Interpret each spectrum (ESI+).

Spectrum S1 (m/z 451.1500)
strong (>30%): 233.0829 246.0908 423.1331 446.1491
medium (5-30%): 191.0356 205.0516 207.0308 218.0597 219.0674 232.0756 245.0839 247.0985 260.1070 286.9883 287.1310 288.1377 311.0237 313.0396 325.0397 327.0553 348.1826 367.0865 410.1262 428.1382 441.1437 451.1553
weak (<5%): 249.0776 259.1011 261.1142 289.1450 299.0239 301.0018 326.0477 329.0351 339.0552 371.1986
Likely calcium adduct ion: CaC17H33NO8S+. (p = 0.57). Retention 1482 s.

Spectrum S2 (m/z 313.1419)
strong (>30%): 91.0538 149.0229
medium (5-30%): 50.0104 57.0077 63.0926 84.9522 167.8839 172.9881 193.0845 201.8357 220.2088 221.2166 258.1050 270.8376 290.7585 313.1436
Peaks explained: 149.0229 C8H5O3+, 91.0538 C7H7+. Likely Benzyl butyl phthalate, CCCCOC(=O)c1ccccc1C(=O)OCc1ccccc1 or a close isomer (C19H20O4, [M+H]+). Class: Benzene and substituted derivatives. (p = 0.84). Retention 1534 s.
Candidates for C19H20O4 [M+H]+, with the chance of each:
0.84 Benzyl butyl phthalate, CCCCOC(=O)c1ccccc1C(=O)OCc1ccccc1
0.16 not listed

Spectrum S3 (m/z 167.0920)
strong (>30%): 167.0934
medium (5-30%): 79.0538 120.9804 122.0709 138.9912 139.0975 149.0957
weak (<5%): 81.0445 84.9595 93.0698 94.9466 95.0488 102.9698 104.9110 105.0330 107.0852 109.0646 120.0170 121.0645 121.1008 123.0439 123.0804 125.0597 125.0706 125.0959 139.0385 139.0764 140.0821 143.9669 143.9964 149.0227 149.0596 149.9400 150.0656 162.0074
Losses from the precursor: NH3 to 150.0656, HCN to 140.0821, CO to 139.0975, CH3NO to 122.0709. Ion formula probably C7H11N4O+. Retention 1556 s.

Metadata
Source given for the study: environmental samples
Mass spectrometer: LTQ Orbitrap Elite
Study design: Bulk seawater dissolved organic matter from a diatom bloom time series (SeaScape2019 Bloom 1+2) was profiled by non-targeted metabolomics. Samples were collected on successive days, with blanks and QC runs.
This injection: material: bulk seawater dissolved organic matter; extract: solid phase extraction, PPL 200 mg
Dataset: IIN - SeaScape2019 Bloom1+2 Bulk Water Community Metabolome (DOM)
